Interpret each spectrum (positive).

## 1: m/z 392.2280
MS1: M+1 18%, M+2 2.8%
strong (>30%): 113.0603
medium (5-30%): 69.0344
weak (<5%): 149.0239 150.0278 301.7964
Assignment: [M+NH4]+ of C18H30O8; best candidate, uncertain: C=C(C)C(=O)OCCOCCOCCOCCOCCOC(=O)C(=C)C. (p = 0.68). Observed at 4.1 min. Energy setting: 40.
Peaks: 149.0239 C8H5O3+ | 113.0603 C6H9O2+ | 69.0344 C4H5O+
Candidates for C18H30O8 [M+NH4]+, with the chance of each: 0.68 C=C(C)C(=O)OCCOCCOCCOCCOCCOC(=O)C(=C)C | 0.32 other

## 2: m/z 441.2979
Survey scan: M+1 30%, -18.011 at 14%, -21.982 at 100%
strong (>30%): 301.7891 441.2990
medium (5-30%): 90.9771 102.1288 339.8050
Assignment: The ion is C26H42NaO4+. This ion alone may not settle the call. Observed at 4.1 min. Energy setting: 40.

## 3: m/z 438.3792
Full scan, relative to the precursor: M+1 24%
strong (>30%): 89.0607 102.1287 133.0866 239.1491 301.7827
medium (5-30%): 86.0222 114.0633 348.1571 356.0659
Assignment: Best ion formula, uncertain: C23H52NO6+. A better scan would help confirm this. Observed at 4.2 min. Energy setting: 40.

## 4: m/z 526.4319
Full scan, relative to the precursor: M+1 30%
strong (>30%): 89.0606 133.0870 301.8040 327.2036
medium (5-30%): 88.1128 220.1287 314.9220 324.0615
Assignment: C27H60NO8+; most likely C27H56O8 as [M+NH4]+. No structure assigned. (p = 0.84). Observed at 4.2 min. Energy setting: 40.
Peaks: 327.2036 C14H31O8+
Candidates for C27H56O8 [M+NH4]+, with the chance of each: 0.26 CCCCCCCCCCCCCOCCOCCOCCOCCOCCOCCOCCO | 0.06 CCCCCCCCCCCC(C)OCCOCCOCCOCCOCCOCCOCCO (in silico) | 0.68 other

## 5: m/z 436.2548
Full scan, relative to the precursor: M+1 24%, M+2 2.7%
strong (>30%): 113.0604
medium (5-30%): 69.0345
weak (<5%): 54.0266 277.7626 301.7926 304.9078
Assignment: [M+NH4]+ of C20H34O9; a weak lead is C=C(C)C(=O)OCCOCCOCCOCCOCCOCCOC(=O)C(=C)C or something close to it. (p = 0.51). Observed at 4.2 min. Energy setting: 40.
Peaks: 113.0604 C6H9O2+ | 69.0345 C4H5O+
Candidates for C20H34O9 [M+NH4]+, with the chance of each: 0.30 C=C(C)C(=O)OCCOCCOCCOCCOCCOCCOC(=O)C(=C)C | 0.70 other

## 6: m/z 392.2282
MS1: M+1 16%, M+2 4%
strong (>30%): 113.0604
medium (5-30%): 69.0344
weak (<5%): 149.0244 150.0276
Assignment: [M+NH4]+ of C18H30O8; best candidate, uncertain: C=C(C)C(=O)OCCOCCOCCOCCOCCOC(=O)C(=C)C. (p = 0.68). Observed at 4.2 min. Energy setting: 40.
Peaks: 149.0244 C8H5O3+ | 113.0604 C6H9O2+ | 69.0344 C4H5O+
Candidates for C18H30O8 [M+NH4]+, with the chance of each: 0.68 C=C(C)C(=O)OCCOCCOCCOCCOCCOC(=O)C(=C)C | 0.32 other

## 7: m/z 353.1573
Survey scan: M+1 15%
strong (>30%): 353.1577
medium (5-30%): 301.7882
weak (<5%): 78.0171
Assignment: The ion is C16H26NaO7+. This ion alone may not settle the call. Observed at 4.2 min. Energy setting: 40.

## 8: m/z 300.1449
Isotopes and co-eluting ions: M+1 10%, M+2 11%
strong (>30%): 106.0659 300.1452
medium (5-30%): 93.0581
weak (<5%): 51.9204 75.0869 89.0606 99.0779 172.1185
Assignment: Fragments with one fitting formula: 106.0659 C7H8N+, 89.0606 C4H9O2+. Ranked ion formulas (unconfirmed): C14H22NO6+, score 0.48. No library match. Observed at 4.2 min. Energy setting: 40.

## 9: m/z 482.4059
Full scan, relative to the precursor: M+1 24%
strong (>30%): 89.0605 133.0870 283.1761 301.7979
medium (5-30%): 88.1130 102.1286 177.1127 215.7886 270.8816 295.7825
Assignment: C25H56NO7+; most likely C25H52O7 as [M+NH4]+. No structure assigned. (p = 0.89). Observed at 4.2 min. Energy setting: 40.
Peaks: 283.1761 C12H27O7+
Candidates for C25H52O7 [M+NH4]+, with the chance of each: 0.28 CCCCCCCCCCCCCOCCOCCOCCOCCOCCOCCO | 0.06 CCCCCCCCCCCC(C)OCCOCCOCCOCCOCCOCCO (in silico) | 0.66 other

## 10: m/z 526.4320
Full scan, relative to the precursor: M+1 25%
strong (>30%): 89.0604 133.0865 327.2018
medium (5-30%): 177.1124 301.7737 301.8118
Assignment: C27H60NO8+; most likely C27H56O8 as [M+NH4]+. No structure assigned. A better scan would help confirm this. (p = 0.83). Observed at 4.2 min. Energy setting: 40.
Candidates for C27H56O8 [M+NH4]+, with the chance of each: 0.21 CCCCCCCCCCCCCOCCOCCOCCOCCOCCOCCOCCO | 0.05 CCCCCCCCCCCC(C)OCCOCCOCCOCCOCCOCCOCCO (in silico) | 0.74 other

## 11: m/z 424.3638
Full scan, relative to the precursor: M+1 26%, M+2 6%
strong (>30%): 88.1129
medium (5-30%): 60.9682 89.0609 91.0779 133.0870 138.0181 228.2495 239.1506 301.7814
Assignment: Best ion formula, uncertain: C22H50NO6+. (p = 0.89). Observed at 4.2 min. Energy setting: 40.
Peaks: 239.1506 C10H23O6+

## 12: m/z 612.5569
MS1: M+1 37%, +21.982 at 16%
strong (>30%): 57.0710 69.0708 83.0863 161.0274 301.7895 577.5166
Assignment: The ion is C37H74NO5+. Observed at 4.2 min. Energy setting: 40.

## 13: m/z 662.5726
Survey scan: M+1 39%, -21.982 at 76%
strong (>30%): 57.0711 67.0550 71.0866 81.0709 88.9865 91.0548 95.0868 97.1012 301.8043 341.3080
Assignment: Best ion formula, uncertain: C41H76NO5+. (p = 0.78). Observed at 4.2 min. Energy setting: 40.
Peaks: 341.3080 C21H41O3+ | 97.1012 C7H13+ | 95.0868 C7H11+ | 91.0548 C7H7+ | 81.0709 C6H9+ | 71.0866 C5H11+ | 67.0550 C5H7+ | 57.0711 C4H9+

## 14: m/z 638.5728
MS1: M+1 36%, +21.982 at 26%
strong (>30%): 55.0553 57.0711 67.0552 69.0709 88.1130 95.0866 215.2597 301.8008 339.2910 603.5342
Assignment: Best ion formula, uncertain: C39H76NO5+. (p = 0.85). Observed at 4.3 min. Energy setting: 40.
Peaks: 339.2910 C21H39O3+ | 95.0866 C7H11+ | 69.0709 C5H9+ | 67.0552 C5H7+ | 57.0711 C4H9+ | 55.0553 C4H7+

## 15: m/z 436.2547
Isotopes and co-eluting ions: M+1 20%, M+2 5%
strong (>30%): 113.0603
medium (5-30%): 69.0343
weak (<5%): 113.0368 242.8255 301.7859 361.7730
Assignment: C20H38NO9+; most likely C20H34O9 as [M+NH4]+. No structure assigned. (p = 0.87). Observed at 4.3 min. Energy setting: 40.
Peaks: 113.0603 C6H9O2+ | 69.0343 C4H5O+
Candidates for C20H34O9 [M+NH4]+, with the chance of each: 0.57 C=C(C)C(=O)OCCOCCOCCOCCOCCOCCOC(=O)C(=C)C | 0.43 other

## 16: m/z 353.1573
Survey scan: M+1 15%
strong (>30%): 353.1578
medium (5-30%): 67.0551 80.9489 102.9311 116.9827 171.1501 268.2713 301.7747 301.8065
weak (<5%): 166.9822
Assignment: The ion is C16H26NaO7+. This ion alone may not settle the call. Observed at 4.3 min. Energy setting: 40.

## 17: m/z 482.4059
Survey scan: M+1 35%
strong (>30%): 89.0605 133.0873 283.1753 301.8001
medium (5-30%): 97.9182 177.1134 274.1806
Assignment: The ion is C25H56NO7+. A better scan would help confirm this. Observed at 4.3 min. Energy setting: 40.

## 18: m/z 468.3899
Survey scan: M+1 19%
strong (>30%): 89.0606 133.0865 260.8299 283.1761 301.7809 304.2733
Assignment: C24H54NO7+; most likely C24H50O7 as [M+NH4]+. No structure assigned. (p = 0.73). Observed at 4.3 min. Energy setting: 40.
Peaks: 283.1761 C12H27O7+
Candidates for C24H50O7 [M+NH4]+, with the chance of each: 0.14 Hexaethylene glycol monododecyl ether, CCCCCCCCCCCCOCCOCCOCCOCCOCCOCCO | 0.10 CCCCCCCCCCC(C)OCCOCCOCCOCCOCCOCCO (in silico) | 0.05 CC(C)CC(C)CC(CC(C)C)OCCOCCOCCOCCOCCOCCO | 0.71 other

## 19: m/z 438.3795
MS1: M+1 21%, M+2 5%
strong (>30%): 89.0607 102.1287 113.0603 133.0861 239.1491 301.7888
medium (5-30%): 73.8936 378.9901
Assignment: The ion is C23H52NO6+. (p = 0.96). Observed at 4.3 min. Energy setting: 40.
Peaks: 113.0603 C6H9O2+

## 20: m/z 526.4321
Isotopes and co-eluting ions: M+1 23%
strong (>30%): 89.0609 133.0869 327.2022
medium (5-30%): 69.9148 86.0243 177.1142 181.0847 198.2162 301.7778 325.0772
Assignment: Best ion formula, uncertain: C27H60NO8+. Observed at 4.3 min. Energy setting: 40.

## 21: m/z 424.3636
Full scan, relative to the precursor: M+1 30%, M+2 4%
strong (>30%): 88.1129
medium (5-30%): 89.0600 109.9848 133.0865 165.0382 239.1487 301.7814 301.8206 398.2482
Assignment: Best ion formula, uncertain: C22H50NO6+. Likely class: Organooxygen compounds. (p = 0.89). Observed at 4.3 min. Energy setting: 40.

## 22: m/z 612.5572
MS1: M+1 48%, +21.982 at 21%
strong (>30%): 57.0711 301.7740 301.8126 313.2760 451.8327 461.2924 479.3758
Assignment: Best ion formula, uncertain: C37H74NO5+. A better scan would help confirm this. Some main peaks are unassigned, so the spectrum may be mixed. Observed at 4.3 min. Energy setting: 40.

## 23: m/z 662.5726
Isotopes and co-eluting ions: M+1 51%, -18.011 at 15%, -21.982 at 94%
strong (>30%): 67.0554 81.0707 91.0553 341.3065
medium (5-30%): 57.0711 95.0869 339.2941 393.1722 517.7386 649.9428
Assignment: Best ion formula, uncertain: C41H76NO5+. (p = 0.74). Observed at 4.3 min. Energy setting: 40.
Peaks: 341.3065 C21H41O3+ | 339.2941 C24H37N+• | 95.0869 C7H11+ | 91.0553 C7H7+ | 81.0707 C6H9+ | 67.0554 C5H7+ | 57.0711 C4H9+

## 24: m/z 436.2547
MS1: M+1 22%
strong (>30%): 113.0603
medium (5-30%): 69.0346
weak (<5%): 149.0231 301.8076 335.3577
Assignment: [M+NH4]+ of C20H34O9; best candidate, uncertain: C=C(C)C(=O)OCCOCCOCCOCCOCCOCCOC(=O)C(=C)C. (p = 0.68). Observed at 4.3 min. Energy setting: 40.
Peaks: 113.0603 C6H9O2+ | 69.0346 C4H5O+
Candidates for C20H34O9 [M+NH4]+, with the chance of each: 0.68 C=C(C)C(=O)OCCOCCOCCOCCOCCOCCOC(=O)C(=C)C | 0.32 other

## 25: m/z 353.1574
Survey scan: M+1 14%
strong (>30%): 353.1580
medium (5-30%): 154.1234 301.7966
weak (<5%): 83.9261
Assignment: The ion is C16H26NaO7+. This ion alone may not settle the call. Observed at 4.3 min. Energy setting: 40.

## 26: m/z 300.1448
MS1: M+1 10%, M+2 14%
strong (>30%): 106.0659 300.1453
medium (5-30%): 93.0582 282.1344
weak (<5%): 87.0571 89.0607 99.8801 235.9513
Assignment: Ranked ion formulas (unconfirmed): C14H22NO6+, score 0.81. If right, neutral C14H21NO6, [M+H]+. Under C14H22NO6+: fragment formulas: 106.0659 C7H8N+, 89.0607 C4H9O2+. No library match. Observed at 4.3 min. Energy setting: 40.

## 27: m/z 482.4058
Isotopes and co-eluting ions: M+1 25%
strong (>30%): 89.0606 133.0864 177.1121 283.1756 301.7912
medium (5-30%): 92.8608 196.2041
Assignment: C25H56NO7+; most likely C25H52O7 as [M+NH4]+. No structure assigned. Observed at 4.4 min. Energy setting: 40.

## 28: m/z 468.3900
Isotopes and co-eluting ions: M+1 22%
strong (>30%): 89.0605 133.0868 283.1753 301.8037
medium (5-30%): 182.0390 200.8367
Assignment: Best ion formula, uncertain: C24H54NO7+. A better scan would help confirm this. Observed at 4.4 min. Energy setting: 40.

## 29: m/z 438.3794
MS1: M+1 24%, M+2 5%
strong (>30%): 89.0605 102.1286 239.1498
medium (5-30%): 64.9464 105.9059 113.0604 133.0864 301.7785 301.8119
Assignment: Best ion formula, uncertain: C23H52NO6+. (p = 0.75). Observed at 4.4 min. Energy setting: 40.
Peaks: 239.1498 C10H23O6+ | 113.0604 C6H9O2+

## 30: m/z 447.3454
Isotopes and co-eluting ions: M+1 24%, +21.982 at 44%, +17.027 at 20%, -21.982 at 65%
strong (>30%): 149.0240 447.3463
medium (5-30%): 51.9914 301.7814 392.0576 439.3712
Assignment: Best ion formula, uncertain: C26H48NaO4+. A better scan would help confirm this. Observed at 4.4 min. Energy setting: 40.

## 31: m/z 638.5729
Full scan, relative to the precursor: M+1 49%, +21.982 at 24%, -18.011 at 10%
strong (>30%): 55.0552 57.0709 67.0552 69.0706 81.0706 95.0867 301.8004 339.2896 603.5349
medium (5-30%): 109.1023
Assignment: The ion is C39H76NO5+. Likely class: Glycerolipids. (p = 0.99). Observed at 4.4 min. Energy setting: 40.
Peaks: 109.1023 C8H13+ | 95.0867 C7H11+ | 81.0706 C6H9+ | 69.0706 C5H9+ | 67.0552 C5H7+ | 57.0709 C4H9+ | 55.0552 C4H7+

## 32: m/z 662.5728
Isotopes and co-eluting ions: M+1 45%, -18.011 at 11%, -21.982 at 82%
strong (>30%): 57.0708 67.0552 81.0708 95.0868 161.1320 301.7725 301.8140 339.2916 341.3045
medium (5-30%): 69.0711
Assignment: Best ion formula, uncertain: C41H76NO5+. Observed at 4.4 min. Energy setting: 40.

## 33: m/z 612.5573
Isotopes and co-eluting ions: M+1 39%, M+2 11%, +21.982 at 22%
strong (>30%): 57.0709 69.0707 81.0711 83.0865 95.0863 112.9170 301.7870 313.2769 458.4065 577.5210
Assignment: Best ion formula, uncertain: C37H74NO5+. (p = 0.83). Observed at 4.4 min. Energy setting: 40.
Peaks: 577.5210 C37H69O4+ (H2O + NH3 lost) | 95.0863 C7H11+ | 83.0865 C6H11+ | 81.0711 C6H9+ | 69.0707 C5H9+ | 57.0709 C4H9+

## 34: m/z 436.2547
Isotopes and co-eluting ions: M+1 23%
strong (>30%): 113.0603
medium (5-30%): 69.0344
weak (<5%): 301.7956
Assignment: [M+NH4]+ of C20H34O9; a weak lead is C=C(C)C(=O)OCCOCCOCCOCCOCCOCCOC(=O)C(=C)C or something close to it. (p = 0.51). Observed at 4.4 min. Energy setting: 40.
Peaks: 113.0603 C6H9O2+ | 69.0344 C4H5O+
Candidates for C20H34O9 [M+NH4]+, with the chance of each: 0.30 C=C(C)C(=O)OCCOCCOCCOCCOCCOCCOC(=O)C(=C)C | 0.70 other

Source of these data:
Acquired on: Thermo Q Exactive HF hybrid Orbitrap
Study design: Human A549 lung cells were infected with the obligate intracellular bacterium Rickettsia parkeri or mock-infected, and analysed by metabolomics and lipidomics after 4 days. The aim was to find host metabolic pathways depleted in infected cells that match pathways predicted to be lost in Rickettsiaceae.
Run type: blank
Study: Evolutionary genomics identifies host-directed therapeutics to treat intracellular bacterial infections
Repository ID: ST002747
